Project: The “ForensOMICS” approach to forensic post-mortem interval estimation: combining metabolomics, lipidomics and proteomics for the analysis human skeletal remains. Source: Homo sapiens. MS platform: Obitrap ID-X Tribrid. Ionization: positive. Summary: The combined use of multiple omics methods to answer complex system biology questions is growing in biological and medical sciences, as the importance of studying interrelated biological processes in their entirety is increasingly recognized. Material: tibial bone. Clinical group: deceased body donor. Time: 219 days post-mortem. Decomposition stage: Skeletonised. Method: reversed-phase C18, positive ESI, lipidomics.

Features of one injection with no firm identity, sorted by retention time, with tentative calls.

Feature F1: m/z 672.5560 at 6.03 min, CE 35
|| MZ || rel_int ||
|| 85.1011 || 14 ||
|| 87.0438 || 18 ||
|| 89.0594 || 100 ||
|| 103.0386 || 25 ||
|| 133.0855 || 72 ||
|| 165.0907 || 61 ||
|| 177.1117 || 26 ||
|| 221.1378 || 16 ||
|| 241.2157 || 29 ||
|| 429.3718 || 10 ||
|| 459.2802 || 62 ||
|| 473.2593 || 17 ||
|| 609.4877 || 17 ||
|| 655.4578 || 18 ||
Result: Best ion formula, uncertain: C39H76NO7+. The spectrum may be mixed.

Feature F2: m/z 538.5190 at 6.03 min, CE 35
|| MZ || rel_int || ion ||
|| 71.0853 || 9 || C5H11+ ||
|| 89.0593 || 13 ||  ||
|| 97.1010 || 7 || C7H13+ ||
|| 133.0853 || 7 ||  ||
|| 244.2264 || 7 || C14H30NO2+ ||
|| 256.2630 || 77 || C16H34NO+ ||
|| 265.2521 || 8 || C18H33O+ ||
|| 276.2680 || 33 || C19H34N+ ||
|| 282.2786 || 55 || C18H36NO+ ||
|| 283.2623 || 8 || C18H35O2+ ||
|| 502.4609 || 9 ||  ||
|| 520.4706 || 8 ||  ||
|| 520.5082 || 100 || C34H66NO2+ (H2O lost) ||
|| 538.5206 || 38 || C34H68NO3+ (precursor) ||
Result: Ion C34H68NO3+, likely [M+H]+ of C34H67NO3; structure open. Class: Sphingolipids. (p = 0.84) The spectrum may be mixed.
Possible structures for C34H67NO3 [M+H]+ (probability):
- N-palmitoyl-3-ketodihydrosphingosine, CCCCCCCCCCCCCCCC(=O)NC(CO)C(=O)CCCCCCCCCCCCCCC, p=0.12
- not listed, p=0.88

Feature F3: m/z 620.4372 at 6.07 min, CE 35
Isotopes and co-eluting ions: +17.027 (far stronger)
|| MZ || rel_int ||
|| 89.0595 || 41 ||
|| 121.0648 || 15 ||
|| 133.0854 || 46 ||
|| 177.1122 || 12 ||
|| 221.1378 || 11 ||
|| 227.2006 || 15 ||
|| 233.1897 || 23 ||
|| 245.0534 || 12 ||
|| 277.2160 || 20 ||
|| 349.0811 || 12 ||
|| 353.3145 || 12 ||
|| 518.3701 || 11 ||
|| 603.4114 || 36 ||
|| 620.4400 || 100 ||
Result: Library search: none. No formula scored well. Neutral losses: NH3 to 603.4114. By mass alone: 121.0648 C8H9O+, 89.0595 C4H9O2+. Often a marker: 89.0595 (polyethylene glycol unit); isomers are possible.

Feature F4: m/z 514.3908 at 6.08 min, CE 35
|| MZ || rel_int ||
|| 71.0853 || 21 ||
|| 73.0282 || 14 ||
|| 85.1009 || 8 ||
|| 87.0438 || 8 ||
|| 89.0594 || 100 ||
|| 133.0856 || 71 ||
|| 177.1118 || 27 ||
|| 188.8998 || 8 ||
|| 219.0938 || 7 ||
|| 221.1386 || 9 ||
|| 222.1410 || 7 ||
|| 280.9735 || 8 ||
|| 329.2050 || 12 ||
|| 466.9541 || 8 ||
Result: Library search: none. No formula scored well. By mass alone: 89.0594 C4H9O2+, 87.0438 C4H7O2+, 85.1009 C6H13+, 73.0282 C3H5O2+, 71.0853 C5H11+. Often a marker: 89.0594 (polyethylene glycol unit); isomers are possible.

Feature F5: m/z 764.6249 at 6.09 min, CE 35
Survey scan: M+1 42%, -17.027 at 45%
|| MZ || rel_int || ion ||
|| 86.0961 || 53 || C5H12N+ ||
|| 185.1644 || 13 || C10H21N2O+ ||
|| 213.1592 || 19 || C11H21N2O2+ ||
|| 217.1542 || 100 || C10H21N2O3+ ||
|| 231.1702 || 10 || C11H23N2O3+ ||
|| 330.2383 || 14 || C16H32N3O4+ ||
|| 390.3729 || 11 || C26H48NO+ ||
|| 503.4570 || 54 || C32H59N2O2+ ||
|| 531.4521 || 69 || C33H59N2O3+ ||
|| 602.5244 || 12 || C37H68N3O3+ ||
|| 630.5214 || 15 ||  ||
|| 648.5306 || 55 ||  ||
|| 719.6031 || 20 || C42H79N4O5+ (CH3NO lost) ||
|| 747.5972 || 38 || C43H79N4O6+ (NH3 lost) ||
Result: Best ion formula, uncertain: C43H82N5O6+. (p = 0.53)

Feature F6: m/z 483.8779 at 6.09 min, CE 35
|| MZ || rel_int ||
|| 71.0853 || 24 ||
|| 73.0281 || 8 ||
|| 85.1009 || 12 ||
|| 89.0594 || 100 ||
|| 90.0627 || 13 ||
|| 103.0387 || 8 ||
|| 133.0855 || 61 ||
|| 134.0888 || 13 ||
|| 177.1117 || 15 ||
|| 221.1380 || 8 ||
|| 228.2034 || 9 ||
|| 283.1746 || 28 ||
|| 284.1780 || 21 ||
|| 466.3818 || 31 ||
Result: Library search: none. No formula scored well. By mass alone: 103.0387 C4H7O3+, 89.0594 C4H9O2+, 85.1009 C6H13+, 73.0281 C3H5O2+, 71.0853 C5H11+. Often a marker: 89.0594 (polyethylene glycol unit); isomers are possible. The spectrum may be mixed.

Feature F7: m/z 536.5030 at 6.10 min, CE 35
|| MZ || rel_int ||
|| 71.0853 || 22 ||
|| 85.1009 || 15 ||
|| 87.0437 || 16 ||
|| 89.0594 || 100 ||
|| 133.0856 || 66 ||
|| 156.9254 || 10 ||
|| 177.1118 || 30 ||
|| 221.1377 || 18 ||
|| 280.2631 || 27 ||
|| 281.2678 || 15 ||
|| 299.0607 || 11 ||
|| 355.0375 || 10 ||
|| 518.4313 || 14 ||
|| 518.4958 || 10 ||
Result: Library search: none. No formula scored well. By mass alone: 89.0594 C4H9O2+, 87.0437 C4H7O2+, 85.1009 C6H13+, 71.0853 C5H11+. Often a marker: 89.0594 (polyethylene glycol unit); isomers are possible. The spectrum may be mixed.

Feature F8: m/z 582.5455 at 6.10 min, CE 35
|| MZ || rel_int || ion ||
|| 89.0594 || 100 ||  ||
|| 95.9042 || 28 ||  ||
|| 133.0856 || 61 ||  ||
|| 136.1159 || 27 ||  ||
|| 177.1115 || 35 ||  ||
|| 283.2631 || 88 || C18H35O2+ ||
|| 296.7419 || 30 ||  ||
|| 366.7258 || 31 ||  ||
|| 415.2554 || 31 ||  ||
|| 446.4367 || 27 ||  ||
|| 513.0151 || 29 ||  ||
Result: Best ion formula, uncertain: C36H72NO4+. (p = 0.66) The spectrum may be mixed.
